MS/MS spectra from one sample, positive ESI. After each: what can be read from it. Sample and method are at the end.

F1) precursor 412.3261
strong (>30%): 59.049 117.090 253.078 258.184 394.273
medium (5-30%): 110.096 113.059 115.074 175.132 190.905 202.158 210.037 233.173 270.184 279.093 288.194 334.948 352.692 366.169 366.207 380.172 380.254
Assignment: The ion is C20H46NO7+. This scan alone may not settle the call. Elutes at 346 s.

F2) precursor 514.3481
strong (>30%): 114.091 [C6H12NO+] 242.174 [C13H24NO3+] 355.257 [C19H35N2O4+]
medium (5-30%): 209.164 [C12H21N2O+] 228.158 [C12H22NO3+] 241.190 [C13H25N2O2+] 243.177 259.200 [C13H27N2O3+] 341.242 [C18H33N2O4+] 354.273 [C19H36N3O3+] 356.261 372.284 [C19H38N3O4+] 482.322 [C25H44N3O6+ loss of CH4O] 514.342 [precursor]
weak (<5%): 115.094 129.090 [C7H13O2+] 146.117 [C7H16NO2+]
Assignment: Likely COC(=O)CCCCCNC(=O)CCCCCNC(=O)CCCCCNC(=O)CCCCC(=O)OC (C26H47N3O7, [M+H]+). Likely class: Fatty Acyls. (p = 0.73). Elutes at 347 s.
Chance of each structure for C26H47N3O7 [M+H]+: COC(=O)CCCCCNC(=O)CCCCCNC(=O)CCCCCNC(=O)CCCCC(=O)OC 0.73 | not listed 0.27

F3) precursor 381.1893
strong (>30%): 381.185 [precursor]
medium (5-30%): 59.049 [C3H7O+] 131.070 [C6H11O3+] 349.124
weak (<5%): 103.075 [C5H11O2+] 177.090 [C11H13O2+] 229.121 [C15H17O2+] 243.101 [C15H15O3+] 257.117 261.109 275.125 [C16H19O4+] 285.110 285.148 289.104 289.137 303.121 317.139 317.171 [C17H26NaO4+ loss of CH2O2 + H2O] 321.132 345.169 363.141 363.181
Assignment: C18H30NaO7+; most likely C18H30O7 as [M+Na]+. No structure assigned. This scan alone may not settle the call. (p = 0.81). Elutes at 352 s.

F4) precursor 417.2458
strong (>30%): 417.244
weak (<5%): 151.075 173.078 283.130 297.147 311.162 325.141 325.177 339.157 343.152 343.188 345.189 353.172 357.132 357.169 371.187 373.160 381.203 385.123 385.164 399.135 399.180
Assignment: Ion formula probably C19H38NaO8+. This ion alone may not settle the call. Elutes at 358 s.

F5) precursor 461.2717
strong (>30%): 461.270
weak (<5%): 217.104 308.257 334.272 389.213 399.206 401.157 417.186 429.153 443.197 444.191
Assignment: The ion is C21H42NaO9+. This ion alone may not settle the call. Elutes at 365 s.

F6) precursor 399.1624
strong (>30%): 399.162 [precursor]
medium (5-30%): 183.062 [C7H12NaO4+] 187.096 [C9H15O4+] 213.073 [C8H14NaO5+] 239.088 [C10H16NaO5+]
weak (<5%): 209.078 215.107 217.106 [C10H17O5+] 225.127 [C16H17O+] 293.153 307.166 311.163 321.147 325.144 325.180 335.163 339.159 353.174 353.211 367.155 381.170 381.210
Assignment: Ion formula probably C17H28NaO9+. (p = 0.51). Elutes at 365 s.

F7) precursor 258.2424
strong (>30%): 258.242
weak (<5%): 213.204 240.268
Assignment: Ion formula probably C15H32NO2+. This scan alone may not settle the call. Elutes at 368 s.

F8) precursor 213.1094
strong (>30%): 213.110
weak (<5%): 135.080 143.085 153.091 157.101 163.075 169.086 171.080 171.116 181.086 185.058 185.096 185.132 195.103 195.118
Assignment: The ion is C9H18NaO4+. This ion alone may not settle the call. Elutes at 369 s.

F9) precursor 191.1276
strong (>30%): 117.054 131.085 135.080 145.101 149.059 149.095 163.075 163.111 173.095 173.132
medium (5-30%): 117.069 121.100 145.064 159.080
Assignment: The ion is C9H19O4+. This scan alone may not settle the call. Elutes at 369 s.

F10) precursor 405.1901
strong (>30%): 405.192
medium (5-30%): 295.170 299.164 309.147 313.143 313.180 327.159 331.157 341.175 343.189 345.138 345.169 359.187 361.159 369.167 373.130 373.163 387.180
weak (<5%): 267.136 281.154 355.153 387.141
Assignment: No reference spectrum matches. No formula scored well. Precursor loses CH4O to 373.163, 2 H2O to 369.167, C2H4O2 to 345.169. Elutes at 372 s.

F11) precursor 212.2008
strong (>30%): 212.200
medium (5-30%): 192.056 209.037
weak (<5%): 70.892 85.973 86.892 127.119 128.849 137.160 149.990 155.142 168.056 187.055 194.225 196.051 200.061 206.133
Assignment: Ion formula probably C13H26NO+. Possibly formed in the source. Elutes at 374 s.

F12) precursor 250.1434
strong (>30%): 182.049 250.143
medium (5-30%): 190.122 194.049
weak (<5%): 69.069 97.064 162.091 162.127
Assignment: The ion is C14H20NO3+. Elutes at 375 s.

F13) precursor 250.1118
strong (>30%): 182.049 [C6H8N5S+ loss of C5H8] 250.111 [precursor]
medium (5-30%): 190.121 194.048 [C7H8N5S+ loss of C4H8]
weak (<5%): 218.116
Assignment: Likely N-(3-methylbut-2-enyl)-2-methylsulfanyl-7H-purin-6-amine, CSc1nc(NCC=C(C)C)c2[nH]cnc2n1 (C11H15N5S, [M+H]+). Likely class: Imidazopyrimidines. (p = 0.75). Elutes at 378 s.
Chance of each structure for C11H15N5S [M+H]+: N-(3-methylbut-2-enyl)-2-methylsulfanyl-7H-purin-6-amine, CSc1nc(NCC=C(C)C)c2[nH]cnc2n1 0.75 | not listed 0.25

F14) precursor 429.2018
strong (>30%): 234.112 [C13H16NO3+]
medium (5-30%): 102.055 [C4H8NO2+] 135.080 [C9H11O+] 173.096 [C12H13O+] 401.206 [C22H29N2O5+ loss of CO] 411.185
Assignment: C23H29N2O6+; most likely C23H28N2O6 as [M+H]+. No structure assigned. (p = 0.83). Elutes at 379 s.
Chance of each structure for C23H28N2O6 [M+H]+: CC(C)(c1ccc(OCC(O)CNC=O)cc1)c1ccc(OCC2CNC(=O)O2)cc1 (in silico) 0.15 | not listed 0.85

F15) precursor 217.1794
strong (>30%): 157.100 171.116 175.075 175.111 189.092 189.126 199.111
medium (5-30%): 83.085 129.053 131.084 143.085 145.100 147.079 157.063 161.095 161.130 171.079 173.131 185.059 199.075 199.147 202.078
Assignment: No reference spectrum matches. No formula scored well. By mass alone: 173.131 C13H17+, 83.085 C6H11+. Elutes at 386 s.

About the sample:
Source given for the study: environmental samples
Mass spectrometer: LTQ Orbitrap Elite
Study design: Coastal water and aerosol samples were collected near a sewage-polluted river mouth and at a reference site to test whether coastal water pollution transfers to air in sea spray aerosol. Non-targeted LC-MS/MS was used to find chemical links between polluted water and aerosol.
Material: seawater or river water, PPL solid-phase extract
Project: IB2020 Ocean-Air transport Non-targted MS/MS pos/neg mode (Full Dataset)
